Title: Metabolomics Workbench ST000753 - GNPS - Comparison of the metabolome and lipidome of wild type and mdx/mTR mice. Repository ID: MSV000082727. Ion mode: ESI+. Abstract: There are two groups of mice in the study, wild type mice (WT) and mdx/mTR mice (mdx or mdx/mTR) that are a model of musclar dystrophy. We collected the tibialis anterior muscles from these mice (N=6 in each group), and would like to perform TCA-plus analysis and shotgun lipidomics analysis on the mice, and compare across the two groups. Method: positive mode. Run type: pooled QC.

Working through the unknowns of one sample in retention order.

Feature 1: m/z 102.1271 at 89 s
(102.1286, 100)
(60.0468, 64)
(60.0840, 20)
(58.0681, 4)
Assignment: Ion formula probably C6H16N+.

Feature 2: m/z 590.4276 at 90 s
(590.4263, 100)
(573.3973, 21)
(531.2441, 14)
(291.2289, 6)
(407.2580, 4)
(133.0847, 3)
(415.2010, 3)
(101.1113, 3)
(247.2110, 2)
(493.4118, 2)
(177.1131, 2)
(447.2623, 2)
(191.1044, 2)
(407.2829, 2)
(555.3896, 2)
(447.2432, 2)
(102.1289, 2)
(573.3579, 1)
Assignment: Ion formula probably C31H60NO9+. This scan alone may not settle the call.

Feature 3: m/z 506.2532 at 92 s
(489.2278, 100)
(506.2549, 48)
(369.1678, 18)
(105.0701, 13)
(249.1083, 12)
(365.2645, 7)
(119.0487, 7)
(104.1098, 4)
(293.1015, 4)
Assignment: Fragment formulas: 489.2278 C30H33O6+, 369.1678 C22H25O5+, 119.0487 C8H7O+, 105.0701 C8H9+. Ion formula probably C30H36NO6+.

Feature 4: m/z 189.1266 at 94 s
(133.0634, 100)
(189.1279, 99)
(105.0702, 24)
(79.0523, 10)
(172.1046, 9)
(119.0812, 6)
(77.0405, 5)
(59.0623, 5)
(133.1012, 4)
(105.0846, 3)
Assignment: Ion formula probably C13H17O+. This spectrum alone may not be enough to confirm it.

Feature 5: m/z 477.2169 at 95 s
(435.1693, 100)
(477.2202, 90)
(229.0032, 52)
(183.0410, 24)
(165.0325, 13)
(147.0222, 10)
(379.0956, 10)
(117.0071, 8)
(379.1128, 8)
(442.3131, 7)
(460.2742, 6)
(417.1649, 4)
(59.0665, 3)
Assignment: Ion formula probably C22H39O7P2+.

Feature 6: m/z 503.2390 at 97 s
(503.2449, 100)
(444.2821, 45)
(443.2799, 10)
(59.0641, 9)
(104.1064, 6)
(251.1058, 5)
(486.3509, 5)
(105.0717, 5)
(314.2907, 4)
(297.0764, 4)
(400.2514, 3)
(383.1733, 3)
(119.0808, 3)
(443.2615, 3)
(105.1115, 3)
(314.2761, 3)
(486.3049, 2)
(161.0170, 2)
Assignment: Small ions: 119.0808 C4H11N2O2+, 104.1064 C5H14NO+.

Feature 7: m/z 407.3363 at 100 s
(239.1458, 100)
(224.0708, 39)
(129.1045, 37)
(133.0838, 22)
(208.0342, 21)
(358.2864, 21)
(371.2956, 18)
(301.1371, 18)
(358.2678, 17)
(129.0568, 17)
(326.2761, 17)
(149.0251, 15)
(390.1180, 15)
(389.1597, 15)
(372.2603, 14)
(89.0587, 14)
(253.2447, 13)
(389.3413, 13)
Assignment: Ion formula probably C22H47O6+.

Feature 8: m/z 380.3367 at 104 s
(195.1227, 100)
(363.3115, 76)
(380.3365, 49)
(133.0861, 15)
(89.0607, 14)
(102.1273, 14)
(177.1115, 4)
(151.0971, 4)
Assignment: Peaks explained: 363.3115 C20H43O5+, 195.1227 C8H19O5+. Likely 3,6,9,12-Tetraoxatetracosan-1-ol, CCCCCCCCCCCCOCCOCCOCCOCCO or a close isomer (C20H42O5, [M+NH4]+). Class: Organooxygen compounds.
Possible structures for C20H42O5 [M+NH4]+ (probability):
- 3,6,9,12-Tetraoxatetracosan-1-ol, CCCCCCCCCCCCOCCOCCOCCOCCO (79%)
- 2-[2-[2-[2-(3-methylundecoxy)ethoxy]ethoxy]ethoxy]ethanol, CCCCCCCCC(C)CCOCCOCCOCCOCCO (4%)
- other (17%)

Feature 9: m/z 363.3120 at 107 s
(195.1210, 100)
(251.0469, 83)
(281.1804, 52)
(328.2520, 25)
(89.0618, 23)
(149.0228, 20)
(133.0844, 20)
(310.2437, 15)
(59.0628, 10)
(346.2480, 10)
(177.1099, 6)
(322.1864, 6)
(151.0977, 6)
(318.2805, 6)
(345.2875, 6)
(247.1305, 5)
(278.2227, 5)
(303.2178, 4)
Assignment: Ion formula C20H43O5+; adduct and structure open. This scan alone may not settle the call.

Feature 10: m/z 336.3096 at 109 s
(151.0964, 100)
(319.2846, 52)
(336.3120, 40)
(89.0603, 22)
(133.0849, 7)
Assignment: Fragments: 319.2846 C18H39O4+, 151.0964 C6H15O4+. Likely Triethylene Glycol Monododecyl Ether, CCCCCCCCCCCCOCCOCCOCCO or a close isomer (C18H38O4, [M+NH4]+). Class: Organooxygen compounds.
Possible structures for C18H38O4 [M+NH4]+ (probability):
- Triethylene Glycol Monododecyl Ether, CCCCCCCCCCCCOCCOCCOCCO (80%)
- 2-[2-[2-(10-methylundecoxy)ethoxy]ethoxy]ethanol, CC(C)CCCCCCCCCOCCOCCOCCO (3%)
- other (17%)

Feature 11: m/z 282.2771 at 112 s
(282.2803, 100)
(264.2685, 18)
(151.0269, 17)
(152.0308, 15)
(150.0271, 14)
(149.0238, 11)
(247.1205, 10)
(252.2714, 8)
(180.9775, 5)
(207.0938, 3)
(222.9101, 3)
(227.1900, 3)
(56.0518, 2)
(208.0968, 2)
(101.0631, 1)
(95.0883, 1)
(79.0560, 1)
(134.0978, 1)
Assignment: Ion formula probably C18H36NO+.

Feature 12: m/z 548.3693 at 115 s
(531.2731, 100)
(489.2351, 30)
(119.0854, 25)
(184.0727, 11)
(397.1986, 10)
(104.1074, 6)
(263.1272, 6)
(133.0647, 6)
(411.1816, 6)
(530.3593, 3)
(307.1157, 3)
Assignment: Fragment formulas: 263.1272 C15H19O4+, 184.0727 C5H15NO4P+, 133.0647 C9H9O+, 119.0854 C9H11+, 104.1074 C5H14NO+. Ion formula C28H55NO7P+; adduct and structure open.

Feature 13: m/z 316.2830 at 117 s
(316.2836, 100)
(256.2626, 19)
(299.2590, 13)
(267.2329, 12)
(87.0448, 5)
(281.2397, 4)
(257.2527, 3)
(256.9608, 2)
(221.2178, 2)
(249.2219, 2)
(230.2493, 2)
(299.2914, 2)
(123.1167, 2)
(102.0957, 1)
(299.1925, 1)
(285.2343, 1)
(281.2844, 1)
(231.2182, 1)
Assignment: Fragments: 299.2590 C18H35O3+, 267.2329 C17H31O2+, 256.2626 C16H34NO+, 249.2219 C17H29O+, 230.2493 C14H32NO+, 87.0448 C4H7O2+. Ion formula probably C18H38NO3+.
Possible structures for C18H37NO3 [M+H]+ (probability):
- 2-[dodecyl(2-hydroxyethyl)amino]ethyl acetate, CCCCCCCCCCCCN(CCO)CCOC(C)=O (18%)
- other (82%)

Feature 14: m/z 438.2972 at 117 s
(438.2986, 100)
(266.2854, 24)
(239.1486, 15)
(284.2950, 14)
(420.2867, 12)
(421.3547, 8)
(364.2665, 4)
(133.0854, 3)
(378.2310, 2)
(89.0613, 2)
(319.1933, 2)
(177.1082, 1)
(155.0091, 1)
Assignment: Assigned ions: 284.2950 C18H38NO+, 266.2854 C18H36N+. Ion formula probably C21H45NO6P+.

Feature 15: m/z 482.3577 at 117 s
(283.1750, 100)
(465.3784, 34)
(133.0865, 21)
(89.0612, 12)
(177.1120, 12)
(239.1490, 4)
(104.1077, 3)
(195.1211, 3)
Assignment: Ion formula probably C24H53NO6P+.

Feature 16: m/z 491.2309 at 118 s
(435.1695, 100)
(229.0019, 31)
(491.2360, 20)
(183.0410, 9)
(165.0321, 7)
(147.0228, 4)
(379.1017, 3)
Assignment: Fragment formulas: 435.1695 C19H33O7P2+, 229.0019 C5H11O6P2+, 165.0321 C5H10O4P+. Ion formula probably C23H41O7P2+.

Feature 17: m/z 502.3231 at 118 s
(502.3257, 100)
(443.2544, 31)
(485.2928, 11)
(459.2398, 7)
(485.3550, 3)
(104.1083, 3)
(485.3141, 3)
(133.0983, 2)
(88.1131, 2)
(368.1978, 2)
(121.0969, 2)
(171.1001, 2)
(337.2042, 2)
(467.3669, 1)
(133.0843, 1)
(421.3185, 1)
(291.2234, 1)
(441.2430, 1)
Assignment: Tentatively the lipid LPC O-16:1 (C24H50NO6P, [M+Na]+). This scan alone may not settle the call.

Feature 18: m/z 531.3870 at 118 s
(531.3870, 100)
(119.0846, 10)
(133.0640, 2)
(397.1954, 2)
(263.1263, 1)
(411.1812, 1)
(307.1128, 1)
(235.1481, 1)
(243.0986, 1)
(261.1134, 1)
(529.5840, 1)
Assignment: Ion C27H56NaO8+, likely [M+Na]+ of C27H56O8; structure open. This ion alone may not settle the call.

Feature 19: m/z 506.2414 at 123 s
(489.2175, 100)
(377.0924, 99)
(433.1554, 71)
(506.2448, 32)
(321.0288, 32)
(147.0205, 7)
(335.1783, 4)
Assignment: Main product ions: 489.2175 C23H39O7P2+, 433.1554 C19H31O7P2+, 377.0924 C15H23O7P2+. Ion C23H42NO7P2+, likely [M+NH4]+ of C23H38O7P2; structure open.
Possible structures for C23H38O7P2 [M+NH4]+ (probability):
- CC(C)(C)c1cc(C(C)(C)C)c(OP2OCC3(CO2)COP(=O)(O)OC3)c(C(C)(C)C)c1 (in silico) (18%)
- other (82%)

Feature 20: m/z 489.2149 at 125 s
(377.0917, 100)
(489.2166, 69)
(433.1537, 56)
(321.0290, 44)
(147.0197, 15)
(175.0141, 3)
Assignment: Ion formula probably C23H39O7P2+. This ion alone may not settle the call.

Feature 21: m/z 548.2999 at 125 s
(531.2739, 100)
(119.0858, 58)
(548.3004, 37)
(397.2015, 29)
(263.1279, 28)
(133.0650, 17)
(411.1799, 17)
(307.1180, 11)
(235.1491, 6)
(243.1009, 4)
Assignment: Main product ions: 531.2739 C33H39O6+, 411.1799 C24H27O6+, 397.2015 C24H29O5+, 263.1279 C15H19O4+, 133.0650 C9H9O+, 119.0858 C9H11+. Ion C33H42NO6+, likely [M+NH4]+ of C33H38O6; structure open.

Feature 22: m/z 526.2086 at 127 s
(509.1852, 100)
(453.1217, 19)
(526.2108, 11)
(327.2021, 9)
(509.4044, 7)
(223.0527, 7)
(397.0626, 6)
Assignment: Candidate ion formulas, none certain: C28H33ClN3O5+ 0.14. Losses from the precursor: NH3 to 509.1852.

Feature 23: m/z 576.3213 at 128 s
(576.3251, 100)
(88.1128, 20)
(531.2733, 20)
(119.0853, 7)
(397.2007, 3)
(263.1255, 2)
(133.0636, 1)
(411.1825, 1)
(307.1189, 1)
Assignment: Small ions: 119.0853 C9H11+, 88.1128 C5H14N+.

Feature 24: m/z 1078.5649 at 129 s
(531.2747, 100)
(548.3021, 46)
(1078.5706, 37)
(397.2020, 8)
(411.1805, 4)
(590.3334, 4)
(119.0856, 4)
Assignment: Ion formula probably C66H80NO12+. This ion alone may not settle the call. Much of the strong signal is not assigned to this ion.

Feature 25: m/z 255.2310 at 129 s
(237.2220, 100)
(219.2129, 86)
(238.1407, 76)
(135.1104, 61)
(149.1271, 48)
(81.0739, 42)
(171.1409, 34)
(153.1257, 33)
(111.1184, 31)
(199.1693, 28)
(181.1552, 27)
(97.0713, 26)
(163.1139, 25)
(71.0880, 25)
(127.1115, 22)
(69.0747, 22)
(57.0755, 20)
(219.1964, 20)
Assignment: Losses from the precursor: H2O to 237.2220, C4H8 to 199.1693.
